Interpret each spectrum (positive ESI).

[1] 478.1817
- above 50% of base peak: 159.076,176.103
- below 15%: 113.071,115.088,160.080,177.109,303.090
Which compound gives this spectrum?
Small ions: 159.076 C6H11N2O3+, 113.071 C5H9N2O+. Elutes at 1.4 min.

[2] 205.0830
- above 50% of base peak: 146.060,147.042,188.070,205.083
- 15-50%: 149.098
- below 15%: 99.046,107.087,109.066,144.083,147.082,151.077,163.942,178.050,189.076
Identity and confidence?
Best ion formula, uncertain: C10H14NaO3+. Much of the strong signal is not assigned to this ion. Elutes at 1.3 min.

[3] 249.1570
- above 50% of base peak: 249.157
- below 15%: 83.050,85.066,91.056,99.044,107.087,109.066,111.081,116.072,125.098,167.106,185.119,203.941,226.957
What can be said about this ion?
The ion is C12H22N2NaO2+. Another ion of the same compound would help confirm this. Elutes at 1.4 min.

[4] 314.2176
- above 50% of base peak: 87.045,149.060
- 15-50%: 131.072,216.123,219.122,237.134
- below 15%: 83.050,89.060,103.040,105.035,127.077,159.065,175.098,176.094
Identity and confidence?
Best ion formula, uncertain: C13H32NO7+. The call may need more than this one scan. (p = 0.60). Elutes at 1.4 min.
Peak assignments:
- m/z 83.050 C5H7O+
- m/z 87.045 C4H7O2+
- m/z 89.060 C4H9O2+
- m/z 149.060 C9H9O2+
- m/z 159.065 C7H11O4+
- m/z 216.123 C10H18NO4+ loss of C3H14O3
- m/z 219.122 C10H19O5+ loss of C3H13NO2
- m/z 237.134 C10H21O6+ loss of C3H11NO

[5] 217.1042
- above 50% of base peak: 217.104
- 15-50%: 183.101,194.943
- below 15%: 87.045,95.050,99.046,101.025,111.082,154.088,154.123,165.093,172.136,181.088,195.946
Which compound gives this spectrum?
Reads as inorganic or metal-containing ion. This scan alone may not settle the call. (p = 0.78). Elutes at 1.3 min.

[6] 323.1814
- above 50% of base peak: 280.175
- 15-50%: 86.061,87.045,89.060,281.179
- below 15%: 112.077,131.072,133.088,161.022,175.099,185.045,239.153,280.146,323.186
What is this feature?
Neutral losses: HNCO to 280.175. Small ions: 89.060 C4H9O2+, 87.045 C4H7O2+, 86.061 C4H8NO+. Ranked ion formulas (unconfirmed): C13H27N2O7+, score 0.35. Elutes at 1.3 min.

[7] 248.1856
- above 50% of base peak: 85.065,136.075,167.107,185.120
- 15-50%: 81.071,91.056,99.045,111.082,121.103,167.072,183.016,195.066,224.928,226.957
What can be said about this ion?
Best ion formula, uncertain: C12H26NO4+. Elutes at 1.2 min.

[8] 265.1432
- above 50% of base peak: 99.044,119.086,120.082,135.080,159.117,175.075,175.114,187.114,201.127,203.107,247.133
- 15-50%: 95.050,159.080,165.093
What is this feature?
Neutral losses: H2O to 247.133, CH2O2 + H2O to 201.127, C6H10O4 to 119.086. Small ions: 159.117 C12H15+, 135.080 C9H11O+, 119.086 C9H11+, 99.044 C5H7O2+, 95.050 C6H7O+. Elutes at 1.5 min.

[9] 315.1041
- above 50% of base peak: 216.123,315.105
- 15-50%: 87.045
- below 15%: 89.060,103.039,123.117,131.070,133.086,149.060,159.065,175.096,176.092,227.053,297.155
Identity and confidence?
Best ion formula, uncertain: C12H20NaO8+. The call may need more than this one scan. (p = 0.67). Elutes at 1.5 min.
Peak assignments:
- m/z 87.045 C4H7O2+
- m/z 89.060 C4H9O2+
- m/z 103.039 C4H7O3+
- m/z 123.117 C9H15+
- m/z 131.070 C6H11O3+
- m/z 149.060 C9H9O2+
- m/z 159.065 C7H11O4+
- m/z 175.096 C8H15O4+
- m/z 227.053 C8H12NaO6+ loss of C4H8O2
- m/z 315.105 C12H20NaO8+ precursor

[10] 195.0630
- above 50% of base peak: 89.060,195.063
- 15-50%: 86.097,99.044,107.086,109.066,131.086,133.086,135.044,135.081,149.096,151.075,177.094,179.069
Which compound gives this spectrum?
Small ions: 99.044 C5H7O2+, 89.060 C4H9O2+. Elutes at 1.5 min.

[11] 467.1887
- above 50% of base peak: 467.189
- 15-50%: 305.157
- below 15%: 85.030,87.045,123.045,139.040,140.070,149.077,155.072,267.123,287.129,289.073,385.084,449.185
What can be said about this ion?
C21H32NaO10+; most likely C21H32O10 as [M+Na]+. No structure assigned. Another ion of the same compound would help confirm this. (p = 0.85). Elutes at 1.5 min.
Peak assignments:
- m/z 87.045 C4H7O2+
- m/z 267.123 C14H19O5+
- m/z 305.157 C12H26NaO7+
- m/z 467.189 C21H32NaO10+ precursor

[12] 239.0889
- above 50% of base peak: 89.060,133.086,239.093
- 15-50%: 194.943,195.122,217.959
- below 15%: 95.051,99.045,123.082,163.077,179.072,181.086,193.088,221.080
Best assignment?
Neutral losses: H2O to 221.080. Small ions: 89.060 C4H9O2+. Elutes at 1.3 min.

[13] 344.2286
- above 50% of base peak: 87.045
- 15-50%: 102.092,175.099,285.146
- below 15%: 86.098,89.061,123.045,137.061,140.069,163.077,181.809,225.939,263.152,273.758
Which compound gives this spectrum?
Best ion formula, uncertain: C14H34NO8+. This scan alone may not settle the call. (p = 0.79). Elutes at 1.3 min.
Peak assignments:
- m/z 87.045 C4H7O2+
- m/z 89.061 C4H9O2+
- m/z 175.099 C11H13NO+•

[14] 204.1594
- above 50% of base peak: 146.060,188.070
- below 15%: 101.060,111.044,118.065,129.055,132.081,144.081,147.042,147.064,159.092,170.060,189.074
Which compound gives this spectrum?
Best ion formula, uncertain: C10H22NO3+. The call may need more than this one scan. Much of the strong signal is not assigned to this ion. Elutes at 1.2 min.

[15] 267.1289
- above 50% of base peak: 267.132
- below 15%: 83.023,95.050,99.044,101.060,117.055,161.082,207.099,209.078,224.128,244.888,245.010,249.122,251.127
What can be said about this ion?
Unknown. Elutes at 1.4 min.

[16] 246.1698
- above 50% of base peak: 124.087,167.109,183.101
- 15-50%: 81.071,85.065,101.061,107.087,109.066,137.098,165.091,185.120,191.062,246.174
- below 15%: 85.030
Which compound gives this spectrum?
The ion is C12H24NO4+. This scan alone may not settle the call. Elutes at 1.4 min.

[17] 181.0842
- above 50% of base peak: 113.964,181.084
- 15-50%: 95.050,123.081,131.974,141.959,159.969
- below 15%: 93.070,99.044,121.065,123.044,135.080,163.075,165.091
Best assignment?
Small ions: 135.080 C9H11O+, 123.081 C8H11O+, 123.044 C7H7O2+, 121.065 C8H9O+, 99.044 C5H7O2+. Elutes at 1.2 min.

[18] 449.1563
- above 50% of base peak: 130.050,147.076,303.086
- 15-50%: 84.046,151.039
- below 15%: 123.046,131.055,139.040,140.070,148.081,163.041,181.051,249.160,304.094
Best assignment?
C21H25N2O9+; most likely C21H24N2O9 as [M+H]+. No structure assigned. (p = 0.88). Elutes at 1.3 min.
Peak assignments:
- m/z 130.050 C5H8NO3+
- m/z 139.040 C7H7O3+
- m/z 140.070 C7H10NO2+
- m/z 147.076 C5H11N2O3+
- m/z 151.039 C8H7O3+
- m/z 249.160 C14H21N2O2+
- m/z 303.086 C16H15O6+
Possible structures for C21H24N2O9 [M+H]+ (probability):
- NC(=O)CCC(NCc1c(O)cc(O)c2c1OC(c1ccc(O)c(O)c1)C(O)C2)C(=O)O (in silico) 0.15
- not listed 0.85

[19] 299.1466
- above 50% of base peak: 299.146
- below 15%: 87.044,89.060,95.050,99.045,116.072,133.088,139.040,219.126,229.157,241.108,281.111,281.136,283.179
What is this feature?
Neutral losses: H2O to 281.136. Small ions: 89.060 C4H9O2+, 87.044 C4H7O2+. Elutes at 1.3 min.

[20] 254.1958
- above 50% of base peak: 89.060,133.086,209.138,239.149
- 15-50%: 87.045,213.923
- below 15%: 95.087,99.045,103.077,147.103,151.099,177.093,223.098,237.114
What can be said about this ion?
Best ion formula, uncertain: C11H28NO5+. (p = 0.62). Elutes at 1.2 min.
Peak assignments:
- m/z 89.060 C4H9O2+
- m/z 209.138 C9H21O5+ loss of C2H7N

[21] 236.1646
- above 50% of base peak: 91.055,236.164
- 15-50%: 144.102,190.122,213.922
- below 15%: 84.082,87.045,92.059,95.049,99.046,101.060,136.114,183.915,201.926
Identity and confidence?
C14H22NO2+; most likely C14H21NO2 as [M+H]+. No structure assigned. (p = 0.77). Elutes at 1.4 min.
Peak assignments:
- m/z 91.055 C7H7+
- m/z 95.049 C6H7O+
- m/z 101.060 C5H9O2+
- m/z 144.102 C7H14NO2+ loss of C7H8
- m/z 190.122 C12H16NO+ loss of C2H6O
- m/z 236.164 C14H22NO2+ precursor

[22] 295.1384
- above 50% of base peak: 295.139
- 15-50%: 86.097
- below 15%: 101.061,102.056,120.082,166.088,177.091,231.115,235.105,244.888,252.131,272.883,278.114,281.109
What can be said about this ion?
Small ions: 86.097 C5H12N+. Elutes at 1.2 min.

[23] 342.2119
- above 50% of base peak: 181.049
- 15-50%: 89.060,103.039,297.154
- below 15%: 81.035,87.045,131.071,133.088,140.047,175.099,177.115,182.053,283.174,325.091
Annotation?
Best ion formula, uncertain: C14H32NO8+. (p = 0.67). Elutes at 1.5 min.
Peak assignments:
- m/z 89.060 C4H9O2+
- m/z 103.039 C4H7O3+
- m/z 131.071 C6H11O3+
- m/z 181.049 C9H9O4+
- m/z 283.174 C12H27O7+ loss of C2H5NO
- m/z 297.154 C12H25O8+ loss of C2H7N

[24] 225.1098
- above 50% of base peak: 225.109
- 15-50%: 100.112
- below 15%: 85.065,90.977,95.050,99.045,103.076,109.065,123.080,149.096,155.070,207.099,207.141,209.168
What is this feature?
C10H18NaO4+; most likely C10H18O4 as [M+Na]+. No structure assigned. Elutes at 1.4 min.

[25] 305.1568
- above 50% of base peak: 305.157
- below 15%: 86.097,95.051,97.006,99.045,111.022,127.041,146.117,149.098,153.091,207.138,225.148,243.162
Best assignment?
Small ions: 146.117 C7H16NO2+, 86.097 C5H12N+. Elutes at 1.4 min.

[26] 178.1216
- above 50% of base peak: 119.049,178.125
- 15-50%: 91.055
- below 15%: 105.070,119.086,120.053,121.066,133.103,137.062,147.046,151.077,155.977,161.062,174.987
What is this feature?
Neutral losses: C3H9N to 119.049. Small ions: 119.086 C9H11+, 105.070 C8H9+, 91.055 C7H7+. Elutes at 1.5 min.

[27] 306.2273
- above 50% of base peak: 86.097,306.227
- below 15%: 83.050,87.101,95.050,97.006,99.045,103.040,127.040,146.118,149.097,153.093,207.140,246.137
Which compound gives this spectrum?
Best ion formula, uncertain: C15H32NO5+. (p = 0.51). Elutes at 1.3 min.
Peak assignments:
- m/z 86.097 C5H12N+
- m/z 127.040 C6H7O3+
- m/z 146.118 C7H16NO2+
- m/z 306.227 C15H32NO5+ precursor

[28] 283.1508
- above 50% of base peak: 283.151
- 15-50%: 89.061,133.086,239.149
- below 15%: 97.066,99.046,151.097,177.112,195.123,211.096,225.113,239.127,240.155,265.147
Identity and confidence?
Small ions: 151.097 C6H15O4+. Elutes at 1.3 min.

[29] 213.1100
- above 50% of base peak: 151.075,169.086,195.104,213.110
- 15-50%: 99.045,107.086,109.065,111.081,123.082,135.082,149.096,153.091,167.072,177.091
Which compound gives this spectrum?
Best ion formula, uncertain: C9H18NaO4+. The call may need more than this one scan. Elutes at 1.3 min.

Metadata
Source given for the study: environmental samples
Mass spectrometer: Q Exactive
This injection: extract: 50% ethanol swab; material: surface swab; setting: roommates apartment
Study: MS Human Habitat Group 4
